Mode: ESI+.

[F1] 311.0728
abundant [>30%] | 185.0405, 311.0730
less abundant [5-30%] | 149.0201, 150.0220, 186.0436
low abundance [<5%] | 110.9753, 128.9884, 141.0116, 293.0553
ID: Mass differences fit C6H10O5 to 149.0201. Ion formula C12H16NaO8+; adduct and structure open. A better scan would help confirm this. Estimated probability 0.93. Retention 0.4 min.
Candidates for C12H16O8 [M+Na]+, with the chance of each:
- Glucosylisomaltol, CC(=O)c1occc1OC1OC(CO)C(O)C(O)C1O 6%
- Cc1occc(=O)c1OC1OC(CO)C(O)C(O)C1O 5%
- something else 89%

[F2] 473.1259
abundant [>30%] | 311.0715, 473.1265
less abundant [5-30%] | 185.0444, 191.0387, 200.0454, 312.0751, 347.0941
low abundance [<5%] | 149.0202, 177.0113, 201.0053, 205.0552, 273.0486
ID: Mass differences fit C6H10O5 to 311.0715. Tentative composition C18H26NaO13+. Another ion of the same compound would help confirm this. Estimated probability 0.90. Retention 0.7 min.

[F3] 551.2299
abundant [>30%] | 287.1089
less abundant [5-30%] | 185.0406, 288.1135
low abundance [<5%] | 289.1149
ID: Peaks explained: 287.1089 C11H20NaO7+, 185.0406 C6H10NaO5+. Tentative composition C22H40NaO14+. Estimated probability 0.70. Retention 1.7 min.

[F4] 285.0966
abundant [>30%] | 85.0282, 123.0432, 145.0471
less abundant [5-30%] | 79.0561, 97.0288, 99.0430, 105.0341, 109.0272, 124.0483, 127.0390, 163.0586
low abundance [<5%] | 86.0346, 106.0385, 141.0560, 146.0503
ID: Mass differences fit C6H10O5 to 123.0432, C6H12O6 to 105.0341. Main product ions: 127.0390 C6H7O3+, 123.0432 C7H7O2+, 85.0282 C4H5O2+. [M+H]+ of C13H16O7; probably Benzoyl-beta-D-glucoside, O=C(OC1OC(CO)C(O)C(O)C1O)c1ccccc1 or a near isomer. Likely class: Organooxygen compounds. Estimated probability 0.74. Retention 2.2 min.
Candidates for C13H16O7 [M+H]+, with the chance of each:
- Benzoyl-beta-D-glucoside, O=C(OC1OC(CO)C(O)C(O)C1O)c1ccccc1 74%
- something else 26%

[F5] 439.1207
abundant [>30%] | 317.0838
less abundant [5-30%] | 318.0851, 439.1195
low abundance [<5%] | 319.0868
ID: [M+Na]+ of C18H24O11; a weak lead is O=C(OC1OC(COC2OCC(O)C(O)C2O)C(O)C(O)C1O)c1ccccc1 or something close to it. Likely class: Organooxygen compounds. Estimated probability 0.51. Retention 2.6 min.
Candidates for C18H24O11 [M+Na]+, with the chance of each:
- O=C(OC1OC(COC2OCC(O)C(O)C2O)C(O)C(O)C1O)c1ccccc1 31%
- Paeonicluside, O=Cc1ccccc1OC1OC(COC2OCC(O)C(O)C2O)C(O)C(O)C1O 5%
- O=C(OC1OC(COC2OCC(O)(CO)C2O)C(O)C(O)C1O)c1ccccc1 (in silico) 4%
- something else 60%

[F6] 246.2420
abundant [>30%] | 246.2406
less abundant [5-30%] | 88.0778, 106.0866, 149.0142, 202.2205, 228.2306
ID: Mass differences fit H2O to 228.2306. Fragments: 228.2306 C14H30NO+, 106.0866 C4H12NO2+. [M+H]+ of C14H31NO2; a weak lead is 2-[decyl(2-hydroxyethyl)amino]ethanol, CCCCCCCCCCN(CCO)CCO or something close to it. Estimated probability 0.52. Retention 5.1 min.
Candidates, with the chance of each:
- 2-[decyl(2-hydroxyethyl)amino]ethanol, CCCCCCCCCCN(CCO)CCO as [M+H]+ 52%
- Myristic acid, CCCCCCCCCCCCCC(=O)O as [M+NH4]+ 5%
- something else 43%

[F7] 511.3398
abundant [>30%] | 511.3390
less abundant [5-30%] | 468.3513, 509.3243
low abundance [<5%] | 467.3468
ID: Mass differences fit CO2 to 467.3468. Ion formula C30H48NaO5+; adduct and structure open. A better scan would help confirm this. Retention 6.1 min.

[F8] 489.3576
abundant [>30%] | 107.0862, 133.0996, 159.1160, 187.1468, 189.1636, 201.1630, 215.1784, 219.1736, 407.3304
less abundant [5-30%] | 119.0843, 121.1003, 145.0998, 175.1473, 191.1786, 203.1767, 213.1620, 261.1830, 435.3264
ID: Mass differences fit 3 H2O to 435.3264. [M+H]+ of C30H48O5; probably euscaphic acid, CC1CCC2(C(=O)O)CCC3(C)C(=CCC4C5(C)CC(O)C(O)C(C)(C)C5CCC43C)C2C1(C)O or a near isomer. Likely class: Prenol lipids. Estimated probability 0.88. Retention 6.4 min.
Candidates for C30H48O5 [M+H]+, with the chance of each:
- euscaphic acid, CC1CCC2(C(=O)O)CCC3(C)C(=CCC4C5(C)CC(O)C(O)C(C)(C)C5CCC43C)C2C1(C)O 40%
- arjunic acid, CC1(C)CCC2(C(=O)O)CCC3(C)C(=CCC4C5(C)CC(O)C(O)C(C)(C)C5CCC43C)C2C1O 7%
- CC(C(=O)O)C1(O)CCC2C3=CCC4C5(C)CC(O)C(O)C(C)(C)C5CCC4(C)C3(C)CCC21C 4%
- CC1(C)CCC2(C(=O)O)CCC3(C)C(=CCC4C5(C)CC(O)C(O)C(C)(C)C5CCC43C)C2(O)C1 4%
- something else 45%

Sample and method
Source given for the study: food metagenome
Mass spectrometer: maXis
Study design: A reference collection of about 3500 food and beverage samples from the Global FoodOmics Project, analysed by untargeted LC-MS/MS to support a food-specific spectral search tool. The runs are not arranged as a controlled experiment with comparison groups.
Material: food and beverage
Extract: ethanol
Method: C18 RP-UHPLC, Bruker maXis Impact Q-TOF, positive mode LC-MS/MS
Data set: Global Foodomics dataset 3500
MassIVE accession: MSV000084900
